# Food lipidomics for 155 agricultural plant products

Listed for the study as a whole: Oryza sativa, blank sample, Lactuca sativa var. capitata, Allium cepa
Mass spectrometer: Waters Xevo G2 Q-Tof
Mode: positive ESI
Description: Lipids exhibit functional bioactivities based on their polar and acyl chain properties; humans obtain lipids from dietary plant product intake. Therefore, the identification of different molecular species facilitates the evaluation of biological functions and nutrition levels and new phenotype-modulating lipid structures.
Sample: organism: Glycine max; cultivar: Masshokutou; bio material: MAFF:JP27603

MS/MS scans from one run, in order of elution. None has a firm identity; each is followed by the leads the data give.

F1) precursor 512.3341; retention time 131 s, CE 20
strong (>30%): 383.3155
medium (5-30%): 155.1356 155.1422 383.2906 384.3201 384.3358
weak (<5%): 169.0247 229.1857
Tentatively CCCCCCCCCC(=O)OCC(COP(=O)(O)OC)OC(=O)CCCCCCCCC or a related isomer (C24H47O8P, [M+NH4]+). This scan alone may not settle the call. Confidence 0.68.
Chance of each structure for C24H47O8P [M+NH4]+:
  CCCCCCCCCC(=O)OCC(COP(=O)(O)OC)OC(=O)CCCCCCCCC, p=0.18
  CCCCCCCCCCCCC(=O)OCC(COP(=O)(O)OC)OC(=O)CCCCCC, p=0.05
  CCCCCCCCCC(=O)OCC(COP(=O)(O)OCC)OC(=O)CCCCCCCC, p=0.03
  not listed, p=0.74
Fragment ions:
  383.3155 C23H43O4+
  383.2906 C19H44O5P+
  155.1422 C10H19O+

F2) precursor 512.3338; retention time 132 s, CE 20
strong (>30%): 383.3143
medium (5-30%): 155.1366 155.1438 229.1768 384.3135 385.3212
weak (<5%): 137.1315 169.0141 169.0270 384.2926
Likely CCCCCCCCCC(=O)OCC(COP(=O)(O)OC)OC(=O)CCCCCCCCC (C24H47O8P, [M+NH4]+). Confidence 0.82.
Chance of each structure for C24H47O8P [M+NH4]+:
  CCCCCCCCCC(=O)OCC(COP(=O)(O)OC)OC(=O)CCCCCCCCC, p=0.82
  not listed, p=0.18
Fragment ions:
  383.3143 C23H43O4+ (*CC(COC(=O)CCCCCCCCC)OC(=O)CCCCCCCCC)
  155.1438 C10H19O+ (*C(=O)CCCCCCCCC)
  137.1315 C10H17+

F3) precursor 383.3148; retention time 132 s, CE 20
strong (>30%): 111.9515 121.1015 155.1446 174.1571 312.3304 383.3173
Ion formula probably C23H43O4+. May be an in-source fragment.

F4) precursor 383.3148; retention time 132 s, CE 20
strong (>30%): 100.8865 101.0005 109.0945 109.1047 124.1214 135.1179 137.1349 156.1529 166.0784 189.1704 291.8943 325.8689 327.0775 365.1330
Ion formula probably C23H43O4+. May be an in-source fragment. Some main peaks are unassigned, so the spectrum may be mixed.

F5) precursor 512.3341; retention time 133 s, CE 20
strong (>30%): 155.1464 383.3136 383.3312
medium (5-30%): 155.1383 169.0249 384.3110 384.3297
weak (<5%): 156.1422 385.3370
Ion formula probably C24H51NO8P+. This scan alone may not settle the call. Confidence 0.71.
Fragment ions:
  384.3110 C22H42NO4+
  383.3136 C23H43O4+

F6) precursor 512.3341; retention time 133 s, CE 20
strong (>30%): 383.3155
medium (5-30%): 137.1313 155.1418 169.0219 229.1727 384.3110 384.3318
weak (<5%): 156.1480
Likely CCCCCCCCCC(=O)OCC(COP(=O)(O)OC)OC(=O)CCCCCCCCC (C24H47O8P, [M+NH4]+). Confidence 0.83.
Chance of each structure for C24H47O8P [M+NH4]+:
  CCCCCCCCCC(=O)OCC(COP(=O)(O)OC)OC(=O)CCCCCCCCC, p=0.83
  not listed, p=0.17
Fragment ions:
  384.3110 C22H42NO4+
  383.3155 C23H43O4+ (*CC(COC(=O)CCCCCCCCC)OC(=O)CCCCCCCCC)

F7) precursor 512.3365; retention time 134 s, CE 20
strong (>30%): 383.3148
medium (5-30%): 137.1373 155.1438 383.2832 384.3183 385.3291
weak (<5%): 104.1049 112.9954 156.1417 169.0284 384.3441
Likely CCCCCCCCCC(=O)OCC(COP(=O)(O)OC)OC(=O)CCCCCCCCC (C24H47O8P, [M+NH4]+). Confidence 0.81.
Chance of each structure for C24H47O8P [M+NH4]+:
  CCCCCCCCCC(=O)OCC(COP(=O)(O)OC)OC(=O)CCCCCCCCC, p=0.81
  not listed, p=0.19
Fragment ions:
  385.3291 C23H45O4+ (*CC(COC(=O)CCCCCCCCC)OC(=O)CCCCCCCCC)
  383.3148 C23H43O4+ (*CC(COC(=O)CCCCCCCCC)OC(=O)CCCCCCCCC)
  155.1438 C10H19O+ (*C(=O)CCCCCCCCC)

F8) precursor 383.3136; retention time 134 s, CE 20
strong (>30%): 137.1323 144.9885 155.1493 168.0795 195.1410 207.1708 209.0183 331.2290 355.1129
Ion formula probably C23H43O4+. May be an in-source fragment. Some main peaks are unassigned, so the spectrum may be mixed.

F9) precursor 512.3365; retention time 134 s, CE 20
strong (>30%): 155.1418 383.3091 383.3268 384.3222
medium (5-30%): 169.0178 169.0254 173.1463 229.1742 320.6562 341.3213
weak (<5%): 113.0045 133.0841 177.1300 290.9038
Ion formula probably C24H51NO8P+. This scan alone may not settle the call.

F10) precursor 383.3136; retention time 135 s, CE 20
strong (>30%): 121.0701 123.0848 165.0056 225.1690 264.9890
Ion formula probably C23H43O4+. May be an in-source fragment. Some main peaks are unassigned, so the spectrum may be mixed.

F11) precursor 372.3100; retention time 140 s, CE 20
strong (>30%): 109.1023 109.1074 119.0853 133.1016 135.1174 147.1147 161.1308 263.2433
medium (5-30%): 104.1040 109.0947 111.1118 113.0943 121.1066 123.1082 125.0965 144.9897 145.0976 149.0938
Composition C21H42NO4+; not identified further. Some main peaks are unassigned, so the spectrum may be mixed.

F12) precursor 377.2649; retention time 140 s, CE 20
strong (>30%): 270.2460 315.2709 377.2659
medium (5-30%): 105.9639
Composition C21H38NaO4+; not identified further. This ion alone may not settle the call.

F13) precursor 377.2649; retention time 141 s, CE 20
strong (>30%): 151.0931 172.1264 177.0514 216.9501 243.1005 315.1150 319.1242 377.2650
Ion formula probably C21H38NaO4+. This ion alone may not settle the call. Some main peaks are unassigned, so the spectrum may be mixed.

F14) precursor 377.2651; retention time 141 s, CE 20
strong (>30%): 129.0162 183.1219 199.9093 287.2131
Ion formula probably C21H38NaO4+. This ion alone may not settle the call. Some main peaks are unassigned, so the spectrum may be mixed.

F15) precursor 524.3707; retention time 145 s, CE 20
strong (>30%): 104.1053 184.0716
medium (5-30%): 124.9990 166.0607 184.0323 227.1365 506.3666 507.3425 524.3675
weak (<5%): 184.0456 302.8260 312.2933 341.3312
Composition C26H55NO7P+; not identified further. This scan alone may not settle the call.

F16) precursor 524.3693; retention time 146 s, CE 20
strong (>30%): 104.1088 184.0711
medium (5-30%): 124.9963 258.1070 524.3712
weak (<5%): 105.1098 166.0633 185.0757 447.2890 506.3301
Composition C26H55NO7P+; not identified further. This scan alone may not settle the call.

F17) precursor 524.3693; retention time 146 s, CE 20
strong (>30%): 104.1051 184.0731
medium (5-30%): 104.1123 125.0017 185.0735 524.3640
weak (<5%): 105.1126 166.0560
Composition C26H55NO7P+; not identified further. This scan alone may not settle the call. Confidence 0.97.
Fragment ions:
  184.0731 C5H15NO4P+

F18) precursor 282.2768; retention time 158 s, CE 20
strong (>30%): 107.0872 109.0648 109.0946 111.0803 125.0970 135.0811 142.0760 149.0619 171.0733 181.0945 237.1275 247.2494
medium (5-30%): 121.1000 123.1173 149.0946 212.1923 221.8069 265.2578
Ion formula probably C18H36NO+. This scan alone may not settle the call. Some main peaks are unassigned, so the spectrum may be mixed.

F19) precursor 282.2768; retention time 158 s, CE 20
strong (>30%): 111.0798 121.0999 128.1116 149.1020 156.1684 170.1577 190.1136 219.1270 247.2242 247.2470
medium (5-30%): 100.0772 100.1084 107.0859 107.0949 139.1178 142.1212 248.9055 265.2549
Ion formula probably C18H36NO+. This scan alone may not settle the call. Some main peaks are unassigned, so the spectrum may be mixed.

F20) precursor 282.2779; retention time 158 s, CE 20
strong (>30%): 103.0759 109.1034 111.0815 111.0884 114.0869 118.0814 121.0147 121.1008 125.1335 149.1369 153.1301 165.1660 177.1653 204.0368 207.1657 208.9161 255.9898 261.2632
Ion formula probably C18H36NO+. This scan alone may not settle the call. Some main peaks are unassigned, so the spectrum may be mixed.

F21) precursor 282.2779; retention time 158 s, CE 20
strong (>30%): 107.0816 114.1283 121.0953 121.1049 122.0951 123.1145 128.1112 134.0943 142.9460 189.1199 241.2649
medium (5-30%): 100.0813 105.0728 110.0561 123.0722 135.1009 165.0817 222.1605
Ion formula probably C18H36NO+. This scan alone may not settle the call. Some main peaks are unassigned, so the spectrum may be mixed.

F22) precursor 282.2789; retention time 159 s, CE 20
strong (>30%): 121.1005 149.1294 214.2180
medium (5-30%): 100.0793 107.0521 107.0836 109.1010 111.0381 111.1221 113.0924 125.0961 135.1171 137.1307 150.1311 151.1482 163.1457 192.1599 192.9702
Ion formula probably C18H36NO+. Some main peaks are unassigned, so the spectrum may be mixed.

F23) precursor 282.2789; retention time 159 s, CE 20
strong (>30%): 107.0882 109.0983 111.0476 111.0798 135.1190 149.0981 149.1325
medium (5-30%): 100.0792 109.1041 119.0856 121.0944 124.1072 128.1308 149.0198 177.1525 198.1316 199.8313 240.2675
Ion formula probably C18H36NO+. Some main peaks are unassigned, so the spectrum may be mixed.

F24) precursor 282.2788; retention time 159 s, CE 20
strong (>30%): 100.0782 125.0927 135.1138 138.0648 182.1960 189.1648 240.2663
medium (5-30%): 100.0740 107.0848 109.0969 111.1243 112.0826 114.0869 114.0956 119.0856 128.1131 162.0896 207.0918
Ion formula probably C18H36NO+. Some main peaks are unassigned, so the spectrum may be mixed.

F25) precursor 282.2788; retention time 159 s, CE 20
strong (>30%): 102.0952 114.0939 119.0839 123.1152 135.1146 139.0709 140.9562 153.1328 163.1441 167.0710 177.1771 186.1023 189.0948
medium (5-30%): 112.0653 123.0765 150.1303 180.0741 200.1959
Ion formula probably C18H36NO+. This scan alone may not settle the call. Some main peaks are unassigned, so the spectrum may be mixed.
